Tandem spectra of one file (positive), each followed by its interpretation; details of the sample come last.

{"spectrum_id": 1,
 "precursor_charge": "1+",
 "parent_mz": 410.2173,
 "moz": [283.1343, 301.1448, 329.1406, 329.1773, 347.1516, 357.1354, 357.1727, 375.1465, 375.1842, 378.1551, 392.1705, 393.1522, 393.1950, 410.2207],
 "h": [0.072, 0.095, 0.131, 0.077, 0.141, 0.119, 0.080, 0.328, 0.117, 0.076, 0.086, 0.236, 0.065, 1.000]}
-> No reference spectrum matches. No formula scored well. Observed at 5.5 min.

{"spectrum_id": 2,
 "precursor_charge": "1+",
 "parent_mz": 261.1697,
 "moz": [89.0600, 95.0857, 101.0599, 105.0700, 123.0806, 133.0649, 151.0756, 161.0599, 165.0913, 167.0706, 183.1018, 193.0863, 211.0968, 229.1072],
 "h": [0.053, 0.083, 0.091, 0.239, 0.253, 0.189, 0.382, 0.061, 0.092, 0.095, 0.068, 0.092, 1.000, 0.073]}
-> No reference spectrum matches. No formula scored well. Small ions: 101.0599 C5H9O2+, 95.0857 C7H11+, 89.0600 C4H9O2+. Observed at 5.5 min.

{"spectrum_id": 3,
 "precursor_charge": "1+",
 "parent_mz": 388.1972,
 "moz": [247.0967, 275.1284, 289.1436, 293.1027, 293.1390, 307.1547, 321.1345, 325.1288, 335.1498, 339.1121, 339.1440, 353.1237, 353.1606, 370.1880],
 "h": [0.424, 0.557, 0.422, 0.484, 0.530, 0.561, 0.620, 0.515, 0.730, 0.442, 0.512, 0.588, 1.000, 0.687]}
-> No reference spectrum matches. No formula scored well. Observed at 5.6 min.

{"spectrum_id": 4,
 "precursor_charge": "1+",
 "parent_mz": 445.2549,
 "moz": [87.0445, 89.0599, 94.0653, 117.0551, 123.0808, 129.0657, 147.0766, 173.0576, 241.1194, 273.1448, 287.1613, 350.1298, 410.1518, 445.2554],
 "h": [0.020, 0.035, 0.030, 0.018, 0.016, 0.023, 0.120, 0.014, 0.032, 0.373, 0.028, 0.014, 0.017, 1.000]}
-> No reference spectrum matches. No formula scored well. Small ions: 147.0766 C5H11N2O3+, 129.0657 C5H9N2O2+, 94.0653 C6H8N+, 89.0599 C4H9O2+, 87.0445 C4H7O2+. Observed at 5.6 min.

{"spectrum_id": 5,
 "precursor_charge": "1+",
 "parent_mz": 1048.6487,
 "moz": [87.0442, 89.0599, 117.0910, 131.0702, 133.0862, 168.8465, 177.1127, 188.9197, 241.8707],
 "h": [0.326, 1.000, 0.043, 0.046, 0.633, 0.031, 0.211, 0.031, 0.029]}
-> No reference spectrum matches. No formula scored well. Small ions: 133.0862 C6H13O3+, 89.0599 C4H9O2+, 87.0442 C4H7O2+. Often a marker: 133.0862 (polyethylene glycol unit), 89.0599 (polyethylene glycol unit); isomers are possible. Observed at 5.7 min.

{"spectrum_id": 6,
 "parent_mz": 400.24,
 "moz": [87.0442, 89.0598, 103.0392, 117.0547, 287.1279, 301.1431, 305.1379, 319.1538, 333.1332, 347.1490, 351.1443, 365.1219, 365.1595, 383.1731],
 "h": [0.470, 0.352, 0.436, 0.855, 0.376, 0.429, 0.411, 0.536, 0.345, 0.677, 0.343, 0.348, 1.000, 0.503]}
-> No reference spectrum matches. No formula scored well. Small ions: 117.0547 C5H9O3+, 103.0392 C4H7O3+, 89.0598 C4H9O2+, 87.0442 C4H7O2+. Often a marker: 89.0598 (polyethylene glycol unit); isomers are possible. Observed at 5.7 min.

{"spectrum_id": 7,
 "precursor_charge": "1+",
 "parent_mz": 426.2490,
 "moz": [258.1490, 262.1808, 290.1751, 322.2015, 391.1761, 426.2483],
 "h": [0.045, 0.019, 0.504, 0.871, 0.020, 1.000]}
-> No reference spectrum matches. No formula scored well. Observed at 5.8 min.

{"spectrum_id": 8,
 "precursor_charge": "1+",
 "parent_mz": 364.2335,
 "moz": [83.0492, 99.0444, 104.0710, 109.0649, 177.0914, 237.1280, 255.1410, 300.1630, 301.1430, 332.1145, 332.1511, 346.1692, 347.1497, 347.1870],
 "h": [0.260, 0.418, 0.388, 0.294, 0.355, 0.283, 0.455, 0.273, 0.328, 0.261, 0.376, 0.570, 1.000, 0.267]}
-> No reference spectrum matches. No formula scored well. Small ions: 109.0649 C7H9O+, 104.0710 C4H10NO2+, 99.0444 C5H7O2+, 83.0492 C5H7O+. Observed at 5.8 min.

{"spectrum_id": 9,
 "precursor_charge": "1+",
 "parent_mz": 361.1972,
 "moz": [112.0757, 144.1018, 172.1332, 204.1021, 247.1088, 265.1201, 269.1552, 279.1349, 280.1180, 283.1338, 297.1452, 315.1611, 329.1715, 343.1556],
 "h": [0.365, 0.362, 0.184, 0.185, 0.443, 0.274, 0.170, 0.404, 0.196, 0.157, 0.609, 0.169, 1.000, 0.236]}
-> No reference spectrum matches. No formula scored well. Small ions: 172.1332 C9H18NO2+, 144.1018 C7H14NO2+, 112.0757 C6H10NO+. Observed at 5.8 min.

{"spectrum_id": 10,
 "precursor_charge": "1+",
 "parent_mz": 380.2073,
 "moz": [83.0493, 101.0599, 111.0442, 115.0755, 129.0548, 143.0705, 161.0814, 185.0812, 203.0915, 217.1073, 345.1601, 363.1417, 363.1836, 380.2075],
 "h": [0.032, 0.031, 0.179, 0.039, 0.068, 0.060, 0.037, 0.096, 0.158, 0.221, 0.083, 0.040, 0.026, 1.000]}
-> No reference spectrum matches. No formula scored well. Small ions: 161.0814 C7H13O4+, 143.0705 C7H11O3+, 129.0548 C6H9O3+, 115.0755 C6H11O2+, 111.0442 C6H7O2+, 101.0599 C5H9O2+, 83.0493 C5H7O+. Observed at 5.8 min.

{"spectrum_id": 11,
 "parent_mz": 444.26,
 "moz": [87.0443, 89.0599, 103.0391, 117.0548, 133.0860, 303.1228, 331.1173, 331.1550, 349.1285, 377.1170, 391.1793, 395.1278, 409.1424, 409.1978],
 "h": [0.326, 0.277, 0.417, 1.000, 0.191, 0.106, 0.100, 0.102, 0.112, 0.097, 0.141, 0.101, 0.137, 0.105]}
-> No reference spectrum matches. No formula scored well. Small ions: 133.0860 C6H13O3+, 117.0548 C5H9O3+, 103.0391 C4H7O3+, 89.0599 C4H9O2+, 87.0443 C4H7O2+. Often a marker: 133.0860 (polyethylene glycol unit), 89.0599 (polyethylene glycol unit); isomers are possible. Observed at 5.9 min.

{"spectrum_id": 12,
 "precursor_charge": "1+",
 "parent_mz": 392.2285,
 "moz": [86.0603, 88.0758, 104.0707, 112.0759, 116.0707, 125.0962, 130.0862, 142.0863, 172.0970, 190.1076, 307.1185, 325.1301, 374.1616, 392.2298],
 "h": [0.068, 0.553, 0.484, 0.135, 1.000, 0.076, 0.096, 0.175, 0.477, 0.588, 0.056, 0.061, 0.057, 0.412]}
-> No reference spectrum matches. No formula scored well. Small ions: 172.0970 C8H14NO3+, 142.0863 C7H12NO2+, 130.0862 C6H12NO2+, 125.0962 C8H13O+, 116.0707 C5H10NO2+, 112.0759 C6H10NO+, 104.0707 C4H10NO2+, 88.0758 C4H10NO+, 86.0603 C4H8NO+. Observed at 5.9 min.

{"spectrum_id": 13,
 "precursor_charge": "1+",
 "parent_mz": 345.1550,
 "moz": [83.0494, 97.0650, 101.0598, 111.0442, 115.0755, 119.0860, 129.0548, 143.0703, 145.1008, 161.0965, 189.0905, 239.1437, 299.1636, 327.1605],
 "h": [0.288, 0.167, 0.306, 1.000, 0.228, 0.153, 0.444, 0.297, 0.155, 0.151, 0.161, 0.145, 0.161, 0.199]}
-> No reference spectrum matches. No formula scored well. Small ions: 143.0703 C7H11O3+, 129.0548 C6H9O3+, 119.0860 C9H11+, 115.0755 C6H11O2+, 111.0442 C6H7O2+, 101.0598 C5H9O2+, 97.0650 C6H9O+, 83.0494 C5H7O+. Observed at 6.0 min.

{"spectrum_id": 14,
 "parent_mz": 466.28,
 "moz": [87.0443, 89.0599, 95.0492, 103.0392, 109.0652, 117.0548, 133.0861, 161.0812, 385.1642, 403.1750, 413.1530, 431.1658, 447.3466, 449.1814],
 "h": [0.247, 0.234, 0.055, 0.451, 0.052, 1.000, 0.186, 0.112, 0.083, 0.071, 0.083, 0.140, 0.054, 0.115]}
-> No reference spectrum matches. No formula scored well. Small ions: 161.0812 C7H13O4+, 133.0861 C6H13O3+, 117.0548 C5H9O3+, 109.0652 C7H9O+, 103.0392 C4H7O3+, 95.0492 C6H7O+, 89.0599 C4H9O2+, 87.0443 C4H7O2+. Often a marker: 133.0861 (polyethylene glycol unit), 89.0599 (polyethylene glycol unit); isomers are possible. Observed at 6.0 min.

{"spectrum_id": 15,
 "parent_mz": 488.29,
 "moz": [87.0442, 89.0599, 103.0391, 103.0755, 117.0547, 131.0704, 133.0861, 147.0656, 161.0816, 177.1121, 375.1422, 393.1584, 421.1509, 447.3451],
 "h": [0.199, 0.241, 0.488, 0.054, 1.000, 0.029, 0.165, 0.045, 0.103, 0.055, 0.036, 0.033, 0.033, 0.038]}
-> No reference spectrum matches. No formula scored well. Small ions: 133.0861 C6H13O3+, 117.0547 C5H9O3+, 103.0755 C5H11O2+, 103.0391 C4H7O3+, 89.0599 C4H9O2+, 87.0442 C4H7O2+. Often a marker: 133.0861 (polyethylene glycol unit), 89.0599 (polyethylene glycol unit); isomers are possible. Observed at 6.0 min.

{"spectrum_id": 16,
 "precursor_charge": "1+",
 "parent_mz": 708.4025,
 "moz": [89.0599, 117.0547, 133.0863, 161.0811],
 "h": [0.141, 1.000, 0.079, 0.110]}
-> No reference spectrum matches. No formula scored well. Small ions: 161.0811 C7H13O4+, 133.0863 C6H13O3+, 117.0547 C5H9O3+, 89.0599 C4H9O2+. Observed at 6.1 min.

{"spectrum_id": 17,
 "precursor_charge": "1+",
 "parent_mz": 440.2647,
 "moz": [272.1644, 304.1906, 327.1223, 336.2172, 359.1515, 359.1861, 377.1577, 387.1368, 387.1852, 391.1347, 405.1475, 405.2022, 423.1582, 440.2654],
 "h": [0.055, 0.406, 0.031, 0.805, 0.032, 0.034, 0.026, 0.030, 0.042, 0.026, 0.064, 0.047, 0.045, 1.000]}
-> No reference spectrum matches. No formula scored well. Observed at 6.2 min.

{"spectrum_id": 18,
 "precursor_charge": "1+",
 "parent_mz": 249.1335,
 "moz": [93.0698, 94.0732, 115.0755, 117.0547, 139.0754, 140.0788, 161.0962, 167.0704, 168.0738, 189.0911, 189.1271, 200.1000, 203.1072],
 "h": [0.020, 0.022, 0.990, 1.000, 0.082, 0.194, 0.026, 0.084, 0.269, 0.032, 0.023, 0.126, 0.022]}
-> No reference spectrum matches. No formula scored well. Small ions: 117.0547 C5H9O3+, 115.0755 C6H11O2+. Observed at 6.2 min.

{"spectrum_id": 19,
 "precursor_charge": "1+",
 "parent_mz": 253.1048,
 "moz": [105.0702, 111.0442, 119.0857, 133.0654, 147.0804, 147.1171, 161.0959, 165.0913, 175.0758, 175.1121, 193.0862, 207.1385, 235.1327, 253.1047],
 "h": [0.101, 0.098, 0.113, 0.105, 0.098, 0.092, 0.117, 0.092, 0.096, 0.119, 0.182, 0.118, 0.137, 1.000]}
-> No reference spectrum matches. No formula scored well. Small ions: 111.0442 C6H7O2+. Observed at 6.2 min.

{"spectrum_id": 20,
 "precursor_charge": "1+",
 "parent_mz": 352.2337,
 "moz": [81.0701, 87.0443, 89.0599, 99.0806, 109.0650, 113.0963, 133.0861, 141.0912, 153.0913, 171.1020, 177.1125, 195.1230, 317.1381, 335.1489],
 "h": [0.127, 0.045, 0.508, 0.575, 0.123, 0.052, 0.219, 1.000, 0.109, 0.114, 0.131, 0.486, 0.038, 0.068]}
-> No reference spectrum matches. No formula scored well. Small ions: 141.0912 C8H13O2+, 133.0861 C6H13O3+, 113.0963 C7H13O+, 109.0650 C7H9O+, 99.0806 C6H11O+, 89.0599 C4H9O2+, 81.0701 C6H9+. Often a marker: 133.0861 (polyethylene glycol unit), 89.0599 (polyethylene glycol unit); isomers are possible. Observed at 6.3 min.

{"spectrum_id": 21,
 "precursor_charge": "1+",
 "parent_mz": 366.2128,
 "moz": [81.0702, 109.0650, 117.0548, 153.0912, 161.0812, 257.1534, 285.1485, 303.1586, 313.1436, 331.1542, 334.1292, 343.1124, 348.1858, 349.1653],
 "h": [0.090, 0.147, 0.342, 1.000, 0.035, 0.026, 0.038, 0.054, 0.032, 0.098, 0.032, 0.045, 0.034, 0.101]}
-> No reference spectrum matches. No formula scored well. Small ions: 153.0912 C9H13O2+, 117.0548 C5H9O3+, 109.0650 C7H9O+, 81.0702 C6H9+. Observed at 6.4 min.

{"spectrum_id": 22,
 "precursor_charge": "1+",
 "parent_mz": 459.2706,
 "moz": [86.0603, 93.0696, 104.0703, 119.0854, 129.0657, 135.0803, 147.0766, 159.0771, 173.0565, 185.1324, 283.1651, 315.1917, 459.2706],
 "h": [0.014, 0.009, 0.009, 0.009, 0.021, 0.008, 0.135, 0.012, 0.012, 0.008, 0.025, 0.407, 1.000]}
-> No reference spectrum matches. No formula scored well. Small ions: 147.0766 C5H11N2O3+, 129.0657 C5H9N2O2+. Observed at 6.4 min.

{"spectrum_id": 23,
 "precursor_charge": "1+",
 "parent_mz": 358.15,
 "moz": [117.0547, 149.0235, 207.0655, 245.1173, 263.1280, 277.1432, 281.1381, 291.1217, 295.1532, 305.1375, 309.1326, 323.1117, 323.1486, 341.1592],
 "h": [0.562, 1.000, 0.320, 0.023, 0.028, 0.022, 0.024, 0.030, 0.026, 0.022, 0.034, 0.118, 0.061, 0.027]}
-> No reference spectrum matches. No formula scored well. Small ions: 117.0547 C5H9O3+. Observed at 6.4 min.

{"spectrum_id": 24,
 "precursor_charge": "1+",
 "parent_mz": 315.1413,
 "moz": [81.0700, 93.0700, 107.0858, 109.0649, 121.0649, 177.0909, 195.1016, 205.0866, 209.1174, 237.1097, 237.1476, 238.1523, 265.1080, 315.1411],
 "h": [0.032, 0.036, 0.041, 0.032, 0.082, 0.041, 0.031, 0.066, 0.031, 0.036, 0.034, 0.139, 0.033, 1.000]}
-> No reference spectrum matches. No formula scored well. Small ions: 121.0649 C8H9O+, 109.0649 C7H9O+, 107.0858 C8H11+, 93.0700 C7H9+, 81.0700 C6H9+. Observed at 6.4 min.

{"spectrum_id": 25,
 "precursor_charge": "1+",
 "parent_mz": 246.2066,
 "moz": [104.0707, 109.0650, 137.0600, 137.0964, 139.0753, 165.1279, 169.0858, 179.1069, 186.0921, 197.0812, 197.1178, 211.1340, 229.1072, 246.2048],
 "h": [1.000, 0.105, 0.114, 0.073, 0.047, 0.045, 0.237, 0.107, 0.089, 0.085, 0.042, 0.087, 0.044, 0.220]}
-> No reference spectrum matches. No formula scored well. Small ions: 104.0707 C4H10NO2+. Observed at 6.6 min.

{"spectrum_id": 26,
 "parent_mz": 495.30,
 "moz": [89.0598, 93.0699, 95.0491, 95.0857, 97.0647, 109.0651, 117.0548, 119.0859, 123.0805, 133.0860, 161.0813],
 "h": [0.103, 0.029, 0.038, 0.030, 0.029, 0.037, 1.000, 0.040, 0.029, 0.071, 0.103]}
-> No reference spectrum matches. No formula scored well. Small ions: 161.0813 C7H13O4+, 133.0860 C6H13O3+, 117.0548 C5H9O3+, 89.0598 C4H9O2+. Observed at 6.6 min.

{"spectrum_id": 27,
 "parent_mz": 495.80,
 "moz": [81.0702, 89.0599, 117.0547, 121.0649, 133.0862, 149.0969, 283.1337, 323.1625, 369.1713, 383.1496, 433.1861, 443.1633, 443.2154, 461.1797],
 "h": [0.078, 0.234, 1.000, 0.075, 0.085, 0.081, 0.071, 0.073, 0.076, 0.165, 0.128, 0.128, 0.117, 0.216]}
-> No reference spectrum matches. No formula scored well. Small ions: 133.0862 C6H13O3+, 121.0649 C8H9O+, 117.0547 C5H9O3+, 89.0599 C4H9O2+, 81.0702 C6H9+. Often a marker: 89.0599 (polyethylene glycol unit); isomers are possible. Observed at 6.6 min.

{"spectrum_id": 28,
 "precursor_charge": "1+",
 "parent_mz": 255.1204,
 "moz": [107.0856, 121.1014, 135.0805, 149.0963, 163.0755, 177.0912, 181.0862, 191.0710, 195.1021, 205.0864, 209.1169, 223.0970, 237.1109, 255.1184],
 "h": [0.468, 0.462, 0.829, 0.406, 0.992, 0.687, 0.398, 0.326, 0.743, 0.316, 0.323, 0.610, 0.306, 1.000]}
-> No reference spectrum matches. No formula scored well. Observed at 6.7 min.

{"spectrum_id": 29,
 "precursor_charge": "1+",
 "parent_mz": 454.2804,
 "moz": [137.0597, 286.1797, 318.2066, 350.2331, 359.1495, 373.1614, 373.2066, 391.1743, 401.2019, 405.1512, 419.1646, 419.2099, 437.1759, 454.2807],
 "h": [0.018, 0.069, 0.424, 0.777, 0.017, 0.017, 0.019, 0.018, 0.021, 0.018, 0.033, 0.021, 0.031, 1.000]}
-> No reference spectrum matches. No formula scored well. Observed at 6.7 min.

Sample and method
Source given for the study: environmental samples
MS platform: Q Exactive
Extract: solid-phase extraction (PPL)
Setting: coral reef, Moorea
Material: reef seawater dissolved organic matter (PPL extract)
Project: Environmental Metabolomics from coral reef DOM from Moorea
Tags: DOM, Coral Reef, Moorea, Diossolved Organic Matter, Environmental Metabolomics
